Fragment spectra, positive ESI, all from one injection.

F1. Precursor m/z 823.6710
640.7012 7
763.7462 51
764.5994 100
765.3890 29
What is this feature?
Probably SM 41:1;O2, C46H93N2O6P, as [M+Na]+. Confidence 0.86. tR 1439 s.
Peak formulas, by exact mass: 764.5994 = C43H84NNaO6P+ loss of C3H9N

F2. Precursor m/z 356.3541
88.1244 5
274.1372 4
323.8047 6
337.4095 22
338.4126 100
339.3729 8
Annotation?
Ion formula C22H46NO2+; adduct and structure open. Much of the strong signal is not assigned to this ion. tR 1446 s.

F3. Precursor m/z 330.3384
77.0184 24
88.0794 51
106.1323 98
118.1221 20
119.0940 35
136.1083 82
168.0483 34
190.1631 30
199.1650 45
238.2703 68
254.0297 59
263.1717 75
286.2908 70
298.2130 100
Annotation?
Ion formula probably C20H44NO2+. Much of the strong signal is not assigned to this ion. tR 1447 s.

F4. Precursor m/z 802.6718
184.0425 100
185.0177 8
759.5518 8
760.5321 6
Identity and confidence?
Ion formula probably C46H93NO7P+. A better scan would help confirm this. tR 1448 s.

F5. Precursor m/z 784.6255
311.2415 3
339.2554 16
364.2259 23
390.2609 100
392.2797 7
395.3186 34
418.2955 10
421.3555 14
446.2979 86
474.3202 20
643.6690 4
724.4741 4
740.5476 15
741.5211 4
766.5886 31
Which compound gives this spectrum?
Ion formula C45H87NO7P+; adduct and structure open. A better scan would help confirm this. tR 1449 s.

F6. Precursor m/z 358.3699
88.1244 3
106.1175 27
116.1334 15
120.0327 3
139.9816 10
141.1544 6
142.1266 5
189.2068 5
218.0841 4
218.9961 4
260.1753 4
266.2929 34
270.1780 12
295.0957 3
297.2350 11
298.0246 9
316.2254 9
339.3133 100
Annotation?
Ion formula probably C22H48NO2+. tR 1452 s.

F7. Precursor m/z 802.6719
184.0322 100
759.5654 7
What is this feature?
Likely formula C46H92NO7P ([M+H]+, ion C46H93NO7P+). Likely class: Glycerophospholipids. A better scan would help confirm this. Confidence 0.85. tR 1453 s.

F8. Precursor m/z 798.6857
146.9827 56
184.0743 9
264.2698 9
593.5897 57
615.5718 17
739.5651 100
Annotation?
Ion formula probably C47H92NO8+. A better scan would help confirm this. tR 1453 s.

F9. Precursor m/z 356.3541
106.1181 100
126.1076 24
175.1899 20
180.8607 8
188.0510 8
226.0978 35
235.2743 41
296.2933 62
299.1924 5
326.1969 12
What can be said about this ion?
Ion formula probably C22H46NO2+. Much of the strong signal is not assigned to this ion. tR 1454 s.

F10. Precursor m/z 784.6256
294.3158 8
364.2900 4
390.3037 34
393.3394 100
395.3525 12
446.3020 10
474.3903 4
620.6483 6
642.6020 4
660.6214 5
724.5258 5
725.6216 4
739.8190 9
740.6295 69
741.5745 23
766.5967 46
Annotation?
Likely formula C45H86NO7P ([M+H]+, ion C45H87NO7P+). tR 1457 s.

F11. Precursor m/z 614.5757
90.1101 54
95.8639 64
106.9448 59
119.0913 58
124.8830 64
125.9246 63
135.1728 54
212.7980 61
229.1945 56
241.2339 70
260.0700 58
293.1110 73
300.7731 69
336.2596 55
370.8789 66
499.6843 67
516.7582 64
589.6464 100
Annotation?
Ion formula probably C37H76NO5+. A better scan would help confirm this. tR 1464 s.

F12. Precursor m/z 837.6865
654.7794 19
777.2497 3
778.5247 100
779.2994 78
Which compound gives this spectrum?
Ion formula C47H95N2NaO6P+; adduct and structure open. A better scan would help confirm this. Much of the strong signal is not assigned to this ion. tR 1466 s.

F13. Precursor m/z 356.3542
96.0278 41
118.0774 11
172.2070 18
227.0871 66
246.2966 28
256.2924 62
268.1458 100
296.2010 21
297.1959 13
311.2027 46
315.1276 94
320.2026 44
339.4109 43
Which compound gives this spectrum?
Ion formula C22H46NO2+; adduct and structure open. Much of the strong signal is not assigned to this ion. tR 1466 s.

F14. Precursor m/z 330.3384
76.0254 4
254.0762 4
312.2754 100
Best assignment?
Ion formula probably C20H44NO2+. Much of the strong signal is not assigned to this ion. tR 1470 s.

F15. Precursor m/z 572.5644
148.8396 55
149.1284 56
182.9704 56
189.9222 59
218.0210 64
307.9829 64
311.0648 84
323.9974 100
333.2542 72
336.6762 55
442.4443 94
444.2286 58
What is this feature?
Ion formula probably C35H74NO4+. A better scan would help confirm this. tR 1472 s.

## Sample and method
Organism or sample type: Homo sapiens
Acquired on: LTQ Orbitrap Velos
Study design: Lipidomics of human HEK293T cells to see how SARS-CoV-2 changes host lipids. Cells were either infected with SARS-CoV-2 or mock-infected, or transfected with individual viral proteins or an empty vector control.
Sample metadata: material: cells; treatment: viral protein E plasmid; strain: HEK293T; time: 48 h
Data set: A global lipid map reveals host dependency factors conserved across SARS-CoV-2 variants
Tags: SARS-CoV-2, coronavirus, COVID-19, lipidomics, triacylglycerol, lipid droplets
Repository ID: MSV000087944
